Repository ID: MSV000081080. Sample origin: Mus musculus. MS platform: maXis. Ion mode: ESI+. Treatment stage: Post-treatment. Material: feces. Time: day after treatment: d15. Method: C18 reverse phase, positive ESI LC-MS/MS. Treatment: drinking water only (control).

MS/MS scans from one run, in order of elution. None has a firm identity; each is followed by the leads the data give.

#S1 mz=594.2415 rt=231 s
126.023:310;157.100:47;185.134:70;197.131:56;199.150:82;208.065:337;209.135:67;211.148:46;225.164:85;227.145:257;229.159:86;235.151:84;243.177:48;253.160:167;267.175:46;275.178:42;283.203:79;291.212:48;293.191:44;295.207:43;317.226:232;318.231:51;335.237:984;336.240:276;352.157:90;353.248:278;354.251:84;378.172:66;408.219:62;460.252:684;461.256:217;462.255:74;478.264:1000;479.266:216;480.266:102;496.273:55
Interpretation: Ion C26H44NO10S2+, likely [M+H]+ of C26H43NO10S2; structure open. Likely class: Steroids and steroid derivatives. Confidence 0.86.
Fragment ions: 126.023 = C2H8NO3S+; 157.100 = C12H13+; 185.134 = C14H17+; 197.131 = C15H17+; 199.150 = C12H23S+; 208.065 = C7H14NO4S+; 209.135 = C13H21S+; 211.148 = C16H19+; 225.164 = C17H21+; 229.159 = C16H21O+; 235.151 = C15H23S+; 243.177 = C14H27OS+; 267.175 = C19H23O+; 275.178 = C21H23+; 283.203 = C20H27O+; 317.226 = C24H29+; 335.237 = C24H31O+; 378.172 = C20H28NO4S+; 496.273 = C26H42NO6S+ (H2O4S lost)
Candidates for C26H43NO10S2 [M+H]+, with the chance of each: CC(CCC(=O)NCCS(=O)(=O)O)C1CCC2C3C(=O)CC4CC(OS(=O)(=O)O)CCC4(C)C3CC(O)C12C (in silico), p=4%; CC(CCC(=O)NCCS(=O)(=O)O)C1CCC2C3C(OS(=O)(=O)O)CC4CC(=O)CCC4(C)C3CC(O)C12C (in silico), p=3%; CC(CCC(=O)NCCS(=O)(=O)O)C1CCC2C3C(O)CC4CC(=O)CCC4(C)C3CC(OS(=O)(=O)O)C12C (in silico), p=3%; something else, p=90%

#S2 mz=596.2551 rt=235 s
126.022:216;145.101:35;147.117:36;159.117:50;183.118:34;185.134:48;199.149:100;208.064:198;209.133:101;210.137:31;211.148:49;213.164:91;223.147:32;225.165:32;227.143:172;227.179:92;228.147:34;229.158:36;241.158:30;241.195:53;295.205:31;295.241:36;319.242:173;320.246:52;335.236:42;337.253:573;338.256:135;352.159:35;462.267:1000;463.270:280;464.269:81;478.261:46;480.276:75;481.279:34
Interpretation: [M+H]+ of C26H45NO10S2; a weak lead is 3-Sulfocholyltaurine, CC(CCC(=O)NCCS(=O)(=O)O)C1CCC2C3C(O)CC4CC(OS(=O)(=O)O)CCC4(C)C3CC(O)C12C or something close to it. Likely class: Steroids and steroid derivatives. Confidence 0.53.
Fragment ions: 126.022 = C2H8NO3S+; 159.117 = C12H15+; 185.134 = C14H17+; 199.149 = C15H19+; 208.064 = C7H14NO4S+; 209.133 = C16H17+; 211.148 = C16H19+; 213.164 = C16H21+; 227.143 = C16H19O+; 227.179 = C17H23+; 241.195 = C18H25+; 319.242 = C24H31+; 335.236 = C24H31O+; 337.253 = C24H33O+
Candidates for C26H45NO10S2 [M+H]+, with the chance of each: 3-Sulfocholyltaurine, CC(CCC(=O)NCCS(=O)(=O)O)C1CCC2C3C(O)CC4CC(OS(=O)(=O)O)CCC4(C)C3CC(O)C12C, p=40%; CC(CCC(=O)NCCS(=O)(=O)O)C1CCC2C3C(OS(=O)(=O)O)CC4CC(O)CCC4(C)C3CC(O)C12C, p=13%; CC(CCC(=O)NCCS(=O)(=O)O)C1CCC2C3C(OS(=O)(=O)O)C(O)C4CC(O)CCC4(C)C3CCC12C, p=6%; something else, p=41%

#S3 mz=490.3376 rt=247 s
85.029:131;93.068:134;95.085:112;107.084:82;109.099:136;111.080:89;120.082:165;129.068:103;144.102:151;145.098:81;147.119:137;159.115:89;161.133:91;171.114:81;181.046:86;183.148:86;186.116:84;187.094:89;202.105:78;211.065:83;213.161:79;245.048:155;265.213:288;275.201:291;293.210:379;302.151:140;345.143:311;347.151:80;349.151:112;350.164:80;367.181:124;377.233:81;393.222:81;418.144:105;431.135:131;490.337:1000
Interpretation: By mass alone: 161.133 C12H17+, 85.029 C4H5O2+.

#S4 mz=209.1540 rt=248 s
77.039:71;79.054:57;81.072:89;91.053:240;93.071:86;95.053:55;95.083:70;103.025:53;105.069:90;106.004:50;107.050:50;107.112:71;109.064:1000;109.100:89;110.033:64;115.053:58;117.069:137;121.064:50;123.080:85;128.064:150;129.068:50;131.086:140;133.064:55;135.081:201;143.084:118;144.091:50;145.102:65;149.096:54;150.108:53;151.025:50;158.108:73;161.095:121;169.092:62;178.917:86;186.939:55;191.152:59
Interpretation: Ion C13H21O2+, likely [M+H]+ of C13H20O2; structure open. Confidence 0.70.
Fragment ions: 77.039 = C6H5+; 79.054 = C6H7+; 105.069 = C8H9+; 109.064 = C7H9O+; 109.100 = C8H13+; 121.064 = C8H9O+ (C5H12O lost); 123.080 = C8H11O+ (C5H10O lost); 131.086 = C10H11+ (C3H10O2 lost); 135.081 = C9H11O+ (C4H10O lost); 143.084 = C11H11+ (C2H10O2 lost); 145.102 = C11H13+ (C2H8O2 lost); 149.096 = C10H13O+ (C3H8O lost); 161.095 = C11H13O+ (C2H8O lost)

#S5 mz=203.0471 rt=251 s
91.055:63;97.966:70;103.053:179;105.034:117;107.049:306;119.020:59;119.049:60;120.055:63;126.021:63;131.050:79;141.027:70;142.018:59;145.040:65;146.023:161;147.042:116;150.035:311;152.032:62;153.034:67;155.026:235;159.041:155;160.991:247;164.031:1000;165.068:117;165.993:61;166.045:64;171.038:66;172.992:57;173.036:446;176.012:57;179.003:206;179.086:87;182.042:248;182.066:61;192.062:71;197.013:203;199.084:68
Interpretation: Losses from the precursor: CH2O to 173.036. By mass alone: 91.055 C7H7+.

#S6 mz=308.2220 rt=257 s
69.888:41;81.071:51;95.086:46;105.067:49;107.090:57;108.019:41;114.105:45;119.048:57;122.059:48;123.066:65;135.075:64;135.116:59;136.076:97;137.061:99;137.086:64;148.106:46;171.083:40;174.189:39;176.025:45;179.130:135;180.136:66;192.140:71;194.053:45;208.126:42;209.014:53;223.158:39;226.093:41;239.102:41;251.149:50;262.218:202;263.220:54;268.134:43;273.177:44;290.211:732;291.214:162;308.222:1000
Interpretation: Ion C18H30NO3+, likely [M+H]+ of C18H29NO3; structure open. Confidence 0.75.
Fragment ions: 81.071 = C6H9+; 95.086 = C7H11+; 119.048 = C8H7O+; 122.059 = C7H8NO+; 135.116 = C10H15+; 136.076 = C8H10NO+; 262.218 = C17H28NO+ (CH2O2 lost); 290.211 = C18H28NO2+ (H2O lost); 308.222 = C18H30NO3+ precursor
Candidates for C18H29NO3 [M+H]+, with the chance of each: O=C(O)CC1(CN2CC3(CCCCC3)CC2=O)CCCCC1, p=21%; something else, p=79%

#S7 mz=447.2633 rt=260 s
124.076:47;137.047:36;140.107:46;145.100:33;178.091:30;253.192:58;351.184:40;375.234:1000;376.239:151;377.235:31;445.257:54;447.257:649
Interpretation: Formula candidates: C28H35N2O3+ 0.37.

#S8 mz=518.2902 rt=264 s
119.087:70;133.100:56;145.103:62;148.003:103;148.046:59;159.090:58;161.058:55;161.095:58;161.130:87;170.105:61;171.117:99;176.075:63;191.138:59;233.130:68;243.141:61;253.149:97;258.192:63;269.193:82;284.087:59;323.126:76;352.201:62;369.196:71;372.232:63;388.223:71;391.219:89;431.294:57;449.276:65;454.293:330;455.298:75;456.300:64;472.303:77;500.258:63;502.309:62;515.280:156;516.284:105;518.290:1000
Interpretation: Losses from the precursor: C6H10O4 to 372.232. By mass alone: 171.117 C13H15+.

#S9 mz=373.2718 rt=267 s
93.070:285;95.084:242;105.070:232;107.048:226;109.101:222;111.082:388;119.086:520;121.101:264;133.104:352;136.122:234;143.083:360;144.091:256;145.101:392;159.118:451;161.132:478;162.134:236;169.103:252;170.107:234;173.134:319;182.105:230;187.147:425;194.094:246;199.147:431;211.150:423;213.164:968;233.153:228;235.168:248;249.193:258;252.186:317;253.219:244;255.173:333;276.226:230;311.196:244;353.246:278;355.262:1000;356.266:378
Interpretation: Tentative composition C24H37O3+. Confidence 0.80.
Fragment ions: 93.070 = C7H9+; 105.070 = C8H9+; 107.048 = C7H7O+; 109.101 = C8H13+; 119.086 = C9H11+; 121.101 = C9H13+; 145.101 = C11H13+; 161.132 = C12H17+; 173.134 = C13H17+; 187.147 = C14H19+; 199.147 = C15H19+; 211.150 = C16H19+; 213.164 = C16H21+; 233.153 = C15H21O2+; 235.168 = C15H23O2+; 255.173 = C18H23O+; 355.262 = C24H35O2+ (H2O lost)

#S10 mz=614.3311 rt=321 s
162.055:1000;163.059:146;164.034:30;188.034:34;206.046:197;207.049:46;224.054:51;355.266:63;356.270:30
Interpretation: Formula candidates: C32H49NNaO9+ 0.11.

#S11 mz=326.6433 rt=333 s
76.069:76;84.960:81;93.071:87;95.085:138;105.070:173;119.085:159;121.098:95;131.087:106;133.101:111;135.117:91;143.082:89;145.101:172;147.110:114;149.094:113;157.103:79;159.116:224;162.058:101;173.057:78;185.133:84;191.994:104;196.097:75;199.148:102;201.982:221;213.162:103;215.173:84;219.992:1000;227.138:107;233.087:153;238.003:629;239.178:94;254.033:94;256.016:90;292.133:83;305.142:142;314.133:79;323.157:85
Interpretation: By mass alone: 105.070 C8H9+, 95.085 C7H11+, 93.071 C7H9+.

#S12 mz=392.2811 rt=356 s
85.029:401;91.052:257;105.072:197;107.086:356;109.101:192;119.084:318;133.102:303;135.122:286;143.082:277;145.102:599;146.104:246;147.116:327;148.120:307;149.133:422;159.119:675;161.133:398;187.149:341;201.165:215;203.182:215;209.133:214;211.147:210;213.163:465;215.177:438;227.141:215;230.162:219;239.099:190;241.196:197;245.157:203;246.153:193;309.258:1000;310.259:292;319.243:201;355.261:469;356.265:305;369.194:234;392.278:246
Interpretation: Tentative composition C23H38NO4+. Some main peaks are unassigned, so the spectrum may be mixed.

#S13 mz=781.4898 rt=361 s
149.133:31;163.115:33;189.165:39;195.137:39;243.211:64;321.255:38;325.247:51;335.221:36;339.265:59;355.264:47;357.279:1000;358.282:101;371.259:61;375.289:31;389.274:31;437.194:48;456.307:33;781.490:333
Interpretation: Tentative composition C46H69O10+. Confidence 0.56.
Fragment ions: 243.211 = C18H27+; 339.265 = C24H35O+; 355.264 = C24H35O2+; 357.279 = C24H37O2+; 371.259 = C24H35O3+; 437.194 = C26H29O6+; 781.490 = C46H69O10+ precursor

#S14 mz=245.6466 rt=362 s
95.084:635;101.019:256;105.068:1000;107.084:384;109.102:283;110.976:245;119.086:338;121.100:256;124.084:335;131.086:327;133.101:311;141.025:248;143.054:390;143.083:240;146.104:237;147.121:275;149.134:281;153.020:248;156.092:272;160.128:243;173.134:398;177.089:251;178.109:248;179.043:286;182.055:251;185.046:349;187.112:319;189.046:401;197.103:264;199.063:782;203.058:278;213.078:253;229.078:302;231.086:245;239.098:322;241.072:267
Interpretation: No confident match or formula.

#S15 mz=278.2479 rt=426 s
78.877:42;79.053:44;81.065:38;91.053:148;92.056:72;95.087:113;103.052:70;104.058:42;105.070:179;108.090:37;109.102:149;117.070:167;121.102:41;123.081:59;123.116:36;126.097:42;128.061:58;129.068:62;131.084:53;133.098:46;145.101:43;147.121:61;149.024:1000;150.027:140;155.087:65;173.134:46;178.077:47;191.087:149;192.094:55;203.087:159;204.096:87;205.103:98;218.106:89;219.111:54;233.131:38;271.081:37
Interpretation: Tentative composition C18H32NO+. Some main peaks are unassigned, so the spectrum may be mixed.

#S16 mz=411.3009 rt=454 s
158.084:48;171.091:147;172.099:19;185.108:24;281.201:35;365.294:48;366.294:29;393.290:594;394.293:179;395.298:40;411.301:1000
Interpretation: Ion C26H39N2O2+, likely [M+H]+ of C26H38N2O2; structure open. Confidence 0.89.
Fragment ions: 171.091 = C11H11N2+; 185.108 = C12H13N2+; 281.201 = C19H25N2+; 365.294 = C25H37N2+ (CH2O2 lost); 393.290 = C26H37N2O+ (H2O lost); 411.301 = C26H39N2O2+ precursor
